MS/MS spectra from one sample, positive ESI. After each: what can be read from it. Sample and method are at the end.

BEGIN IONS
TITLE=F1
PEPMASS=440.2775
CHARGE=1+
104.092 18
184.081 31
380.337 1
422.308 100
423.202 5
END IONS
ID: Ion formula C20H43NO7P+; adduct and structure open. A better scan would help confirm this. Some main peaks are unassigned, so the spectrum may be mixed. Retention time: 4.9 min.

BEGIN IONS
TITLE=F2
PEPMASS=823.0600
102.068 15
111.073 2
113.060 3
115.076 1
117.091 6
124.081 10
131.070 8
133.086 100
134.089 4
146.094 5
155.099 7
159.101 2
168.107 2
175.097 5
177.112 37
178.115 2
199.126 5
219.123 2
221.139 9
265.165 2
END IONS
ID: Small ions: 133.086 C6H13O3+, 131.070 C6H11O3+, 117.091 C6H13O2+. Commonly read as 133.086 (polyethylene glycol unit), though other structures fit. Formula: undetermined. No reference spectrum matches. Retention time: 6.3 min.

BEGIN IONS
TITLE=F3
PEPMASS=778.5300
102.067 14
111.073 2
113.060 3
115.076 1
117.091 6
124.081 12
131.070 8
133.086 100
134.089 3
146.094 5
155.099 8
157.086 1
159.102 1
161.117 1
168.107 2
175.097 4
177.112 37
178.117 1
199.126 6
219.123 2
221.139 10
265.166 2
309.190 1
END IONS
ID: Small ions: 133.086 C6H13O3+, 131.070 C6H11O3+, 117.091 C6H13O2+. Commonly read as 133.086 (polyethylene glycol unit), though other structures fit. Formula: undetermined. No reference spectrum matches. Retention time: 6.4 min.

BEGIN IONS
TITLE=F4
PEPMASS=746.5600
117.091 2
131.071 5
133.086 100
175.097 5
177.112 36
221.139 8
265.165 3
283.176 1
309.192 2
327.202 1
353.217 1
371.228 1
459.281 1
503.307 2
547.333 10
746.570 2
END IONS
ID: [M+NH4]+ of C37H76O13; a weak lead is CCCCCCCCCCCCCOCCOCCOCCOCCOCCOCCOCCOCCOCCOCCOCCOCCO or something close to it. Likely class: Organooxygen compounds. Confidence 0.51. Retention time: 7.2 min.
Annotated peaks: 746.570: precursor; 547.333: C24H51O13+; 221.139: C10H21O5+; 177.112: C8H17O4+; 175.097: C8H15O4+; 133.086: C6H13O3+; 131.071: C6H11O3+
Chance of each structure for C37H76O13 [M+NH4]+: CCCCCCCCCCCCCOCCOCCOCCOCCOCCOCCOCCOCCOCCOCCOCCOCCO, p=35%; CC(C)CCCCCCCCCCOCCOCCOCCOCCOCCOCCOCCOCCOCCOCCOCCOCCO, p=6%; other, p=59%

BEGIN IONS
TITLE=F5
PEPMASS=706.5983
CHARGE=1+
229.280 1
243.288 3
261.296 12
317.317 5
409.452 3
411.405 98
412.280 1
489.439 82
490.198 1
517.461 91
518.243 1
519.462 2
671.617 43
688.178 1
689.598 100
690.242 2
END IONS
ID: Ion formula C43H80NO6+; adduct and structure open. Likely class: Glycerolipids. A better scan would help confirm this. Confidence 0.97. Retention time: 23.9 min.
Annotated peaks: 689.598: C43H79NO5+•; 517.461: C34H61O3+

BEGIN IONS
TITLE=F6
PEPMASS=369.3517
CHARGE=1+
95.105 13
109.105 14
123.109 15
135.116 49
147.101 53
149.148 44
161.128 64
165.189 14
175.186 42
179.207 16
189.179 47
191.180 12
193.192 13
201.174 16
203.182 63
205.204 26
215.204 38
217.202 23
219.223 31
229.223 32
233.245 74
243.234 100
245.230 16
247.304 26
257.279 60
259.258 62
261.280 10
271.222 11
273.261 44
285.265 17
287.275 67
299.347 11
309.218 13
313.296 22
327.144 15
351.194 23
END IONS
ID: Ion formula C27H45+; adduct and structure open. A better scan would help confirm this. Some main peaks are unassigned, so the spectrum may be mixed. Retention time: 24.0 min.

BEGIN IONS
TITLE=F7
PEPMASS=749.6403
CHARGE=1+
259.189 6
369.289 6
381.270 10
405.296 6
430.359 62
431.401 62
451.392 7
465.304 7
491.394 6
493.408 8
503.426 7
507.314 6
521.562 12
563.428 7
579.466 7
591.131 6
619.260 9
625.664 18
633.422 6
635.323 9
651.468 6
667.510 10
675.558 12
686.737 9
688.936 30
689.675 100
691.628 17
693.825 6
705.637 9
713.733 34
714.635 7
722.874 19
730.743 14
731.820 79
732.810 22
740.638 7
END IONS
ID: Ion formula probably C45H85N2O6+. Another ion of the same compound would help confirm this. Retention time: 24.7 min.

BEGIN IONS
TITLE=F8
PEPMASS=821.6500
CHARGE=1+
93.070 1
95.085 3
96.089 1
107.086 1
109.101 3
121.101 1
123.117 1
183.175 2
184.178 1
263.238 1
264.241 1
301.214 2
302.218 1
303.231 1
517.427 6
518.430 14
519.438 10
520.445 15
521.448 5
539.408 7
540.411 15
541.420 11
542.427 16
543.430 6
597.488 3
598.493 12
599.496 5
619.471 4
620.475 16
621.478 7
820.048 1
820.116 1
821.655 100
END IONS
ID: Ion formula probably C51H88NaO6+. The selected precursor is its M+2 isotope peak. Confidence 0.72. Retention time: 25.8 min.

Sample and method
Source: Homo sapiens
Instrument: LTQ Velos ETD
Study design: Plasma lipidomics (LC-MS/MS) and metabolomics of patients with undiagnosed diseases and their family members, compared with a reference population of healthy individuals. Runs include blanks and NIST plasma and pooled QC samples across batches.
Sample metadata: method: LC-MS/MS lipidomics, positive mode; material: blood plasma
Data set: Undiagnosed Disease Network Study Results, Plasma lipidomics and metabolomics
